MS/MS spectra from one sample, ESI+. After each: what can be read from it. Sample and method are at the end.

{"title": "F1", "precursor_mz": 614.4843, "mz": [81.070, 87.044, 89.060, 107.085, 125.096, 133.086, 143.070, 165.091, 177.112, 181.122, 183.101, 199.133, 201.112, 415.253], "intensity": [9, 6, 100, 7, 23, 60, 8, 8, 12, 56, 8, 25, 8, 32], "annotation": ["C6H9+", "C4H7O2+", "C4H9O2+", "C8H11+", "C8H13O+", "C6H13O3+", "C7H11O3+", "C10H13O2+", "C8H17O4+", "C11H17O2+", "C10H15O3+", "C11H19O3+", "C10H17O4+", "C18H39O10+"]}
Call: Tentative composition C31H68NO10+. Class: Organooxygen compounds. Confidence 0.81. Eluted at 10.1 min.
Possible structures for C31H64O10 [M+NH4]+ (probability): CCCCCCCCCCCCCOCCOCCOCCOCCOCCOCCOCCOCCOCCO (0.19); none of these (0.81)

{"title": "F2", "precursor_mz": 614.3907, "mz": [81.070, 87.044, 89.060, 125.096, 133.086, 143.070, 165.091, 177.112, 181.122, 183.102, 199.133, 201.112, 213.149, 415.253], "intensity": [6, 6, 100, 15, 67, 6, 8, 13, 36, 9, 19, 7, 13, 36], "annotation": ["C6H9+", "C4H7O2+", "C4H9O2+", "C8H13O+", "C6H13O3+", "C7H11O3+", "C10H13O2+", "C8H17O4+", "C11H17O2+", "C10H15O3+", "C11H19O3+", "C10H17O4+", "C12H21O3+", "C18H39O10+"]}
Call: Likely formula C32H52O10 ([M+NH4]+, ion C32H56NO10+). Confidence 0.86. Eluted at 10.2 min.

{"title": "F3", "z": "1+", "precursor_mz": 791.4555, "mz": [87.043, 89.059, 133.085, 134.089, 177.111, 207.099, 239.125, 391.209, 409.220, 423.235, 575.319, 592.363, 607.344, 791.454], "intensity": [3, 20, 16, 3, 4, 8, 19, 24, 2, 35, 14, 5, 17, 100], "annotation": ["C4H7O2+", "C4H9O2+", "C6H13O3+", "", "C8H17O4+", "C10H16NaO3+", "C11H20NaO4+", "C20H32NaO6+", "C20H34NaO7+", "C21H36NaO7+", "C30H48NaO9+", "", "C31H52NaO10+", "C41H68NaO13+ precursor"]}
Call: Likely CCC(O)CC1CCC(C(C)C(=O)OC(C)CC2CCC(C(C)C(=O)OC(C)CC3CCC(C(C)C(=O)OC(C)CC4CCC(C(C)C(=O)O)O4)O3)O2)O1 or a close isomer (C41H68O13, [M+Na]+). Class: Carboxylic acids and derivatives. Confidence 0.80. Eluted at 10.6 min.
Possible structures for C41H68O13 [M+Na]+ (probability): CCC(O)CC1CCC(C(C)C(=O)OC(C)CC2CCC(C(C)C(=O)OC(C)CC3CCC(C(C)C(=O)OC(C)CC4CCC(C(C)C(=O)O)O4)O3)O2)O1 (0.37); CCC(CC1CCC(C(C)C(=O)OC(C)CC2CCC(C(C)C(=O)O)O2)O1)OC(=O)C(C)C1CCC(CC(C)OC(=O)C(C)C2CCC(CC(C)O)O2)O1 (in silico) (0.04); none of these (0.59)

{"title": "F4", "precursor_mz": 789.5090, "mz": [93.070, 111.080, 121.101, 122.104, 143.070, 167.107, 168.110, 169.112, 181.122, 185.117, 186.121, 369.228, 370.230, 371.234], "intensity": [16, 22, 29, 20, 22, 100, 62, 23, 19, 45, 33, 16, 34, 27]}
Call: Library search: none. No formula scored well. Small ions: 167.107 C10H15O2+, 143.070 C7H11O3+, 121.101 C9H13+, 111.080 C7H11O+, 93.070 C7H9+. Eluted at 10.6 min.

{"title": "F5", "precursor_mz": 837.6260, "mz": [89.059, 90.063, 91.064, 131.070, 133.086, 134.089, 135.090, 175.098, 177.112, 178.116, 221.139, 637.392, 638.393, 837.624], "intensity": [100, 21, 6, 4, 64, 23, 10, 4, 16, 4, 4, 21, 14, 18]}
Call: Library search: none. No formula scored well. Small ions: 133.086 C6H13O3+, 89.059 C4H9O2+. Eluted at 11.0 min.

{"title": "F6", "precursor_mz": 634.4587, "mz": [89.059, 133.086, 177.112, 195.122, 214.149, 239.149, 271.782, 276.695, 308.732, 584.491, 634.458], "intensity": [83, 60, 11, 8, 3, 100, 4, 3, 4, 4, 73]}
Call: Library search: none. No formula scored well. Small ions: 133.086 C6H13O3+, 89.059 C4H9O2+. Eluted at 11.2 min.

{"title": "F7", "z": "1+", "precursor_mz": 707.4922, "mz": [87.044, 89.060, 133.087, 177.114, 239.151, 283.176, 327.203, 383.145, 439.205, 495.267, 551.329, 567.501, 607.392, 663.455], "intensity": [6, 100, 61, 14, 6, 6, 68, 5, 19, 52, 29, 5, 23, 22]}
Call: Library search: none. No formula scored well. Small ions: 89.060 C4H9O2+, 87.044 C4H7O2+. Eluted at 11.3 min.

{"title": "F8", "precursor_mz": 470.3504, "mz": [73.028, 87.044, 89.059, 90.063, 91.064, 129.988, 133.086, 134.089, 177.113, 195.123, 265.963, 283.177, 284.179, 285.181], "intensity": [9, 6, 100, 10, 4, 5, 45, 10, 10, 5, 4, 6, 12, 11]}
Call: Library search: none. No formula scored well. Small ions: 133.086 C6H13O3+, 89.059 C4H9O2+, 87.044 C4H7O2+, 73.028 C3H5O2+. Eluted at 11.4 min.

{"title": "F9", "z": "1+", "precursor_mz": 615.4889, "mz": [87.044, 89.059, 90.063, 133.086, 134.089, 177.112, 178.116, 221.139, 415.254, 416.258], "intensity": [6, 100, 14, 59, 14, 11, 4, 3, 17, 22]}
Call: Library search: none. No formula scored well. Small ions: 133.086 C6H13O3+, 89.059 C4H9O2+, 87.044 C4H7O2+. Eluted at 11.6 min.

{"title": "F10", "z": "1+", "precursor_mz": 765.5345, "mz": [93.069, 107.085, 111.080, 121.101, 125.059, 125.096, 143.070, 167.106, 181.122, 185.117, 199.132, 383.244, 545.090, 765.532], "intensity": [3, 3, 4, 6, 3, 9, 5, 16, 20, 7, 8, 6, 2, 100], "annotation": ["C7H9+", "C8H11+", "C7H11O+", "C9H13+", "C7H9O2+", "C8H13O+", "C7H11O3+", "C10H15O2+", "C11H17O2+", "C10H17O3+", "C11H19O3+", "C21H35O6+", "", "C38H78NaO13+ precursor"]}
Call: Tentative composition C38H78NaO13+. This ion alone may not settle the call. Confidence 0.73. Eluted at 11.8 min.

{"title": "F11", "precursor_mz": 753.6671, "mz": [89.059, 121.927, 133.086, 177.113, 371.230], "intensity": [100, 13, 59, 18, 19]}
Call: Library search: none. No formula scored well. Small ions: 133.086 C6H13O3+, 89.059 C4H9O2+. Eluted at 12.0 min.

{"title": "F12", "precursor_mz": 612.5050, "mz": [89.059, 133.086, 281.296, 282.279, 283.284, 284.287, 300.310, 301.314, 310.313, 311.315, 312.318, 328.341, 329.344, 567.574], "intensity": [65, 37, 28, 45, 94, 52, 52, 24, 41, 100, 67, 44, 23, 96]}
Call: Tentative composition C32H70NO9+. Much of the strong signal is not assigned to this ion. Eluted at 12.1 min.

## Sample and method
Source: Amycolatopsis japonicum
Acquired on: Orbitrap ID-X
Preparation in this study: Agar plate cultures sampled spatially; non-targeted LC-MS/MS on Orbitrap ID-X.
Setting: agar plate
Dataset: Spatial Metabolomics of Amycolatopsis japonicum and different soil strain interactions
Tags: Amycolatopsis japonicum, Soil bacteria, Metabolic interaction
